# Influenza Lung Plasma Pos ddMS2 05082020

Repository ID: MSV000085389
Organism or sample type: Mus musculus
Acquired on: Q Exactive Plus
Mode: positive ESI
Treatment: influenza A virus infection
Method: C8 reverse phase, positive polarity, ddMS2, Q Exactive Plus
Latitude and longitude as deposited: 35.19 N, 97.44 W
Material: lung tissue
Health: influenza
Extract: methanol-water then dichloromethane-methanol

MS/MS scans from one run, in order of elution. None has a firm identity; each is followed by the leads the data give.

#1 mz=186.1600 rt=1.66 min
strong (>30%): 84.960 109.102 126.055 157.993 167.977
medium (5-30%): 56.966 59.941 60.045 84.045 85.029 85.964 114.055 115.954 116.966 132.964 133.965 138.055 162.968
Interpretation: Low-mass fragments fit 109.102 C8H13+, 84.045 C4H6NO+, 60.045 C2H6NO+. Commonly read as 84.045 (glutamate or glutamine fragment), though other structures fit.

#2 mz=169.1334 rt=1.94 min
strong (>30%): 152.107 [C9H14NO+] 169.134 [C9H17N2O+ (precursor)]
medium (5-30%): 67.055 [C5H7+] 81.071 [C6H9+] 86.956 95.086 [C7H11+] 96.081 [C6H10N+] 107.086 [C8H11+] 109.065 [C7H9O+] 118.035 123.081 [C8H11O+] 124.076 [C7H10NO+] 124.112 [C8H14N+] 128.019 136.046 140.995 146.030 151.076
Interpretation: Tentative composition C9H17N2O+. Estimated probability 0.87.

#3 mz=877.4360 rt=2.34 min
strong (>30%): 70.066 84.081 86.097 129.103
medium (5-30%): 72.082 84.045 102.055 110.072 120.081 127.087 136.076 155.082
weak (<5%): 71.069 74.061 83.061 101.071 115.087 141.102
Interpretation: Low-mass fragments fit 136.076 C8H10NO+, 120.081 C8H10N+, 102.055 C4H8NO2+, 86.097 C5H12N+, 84.081 C5H10N+, 84.045 C4H6NO+, 72.082 C4H10N+, 70.066 C4H8N+. Commonly read as 86.097 (leucine or isoleucine immonium), 84.081 (lysine or pipecolate immonium), 84.045 (glutamate or glutamine fragment), though other structures fit.
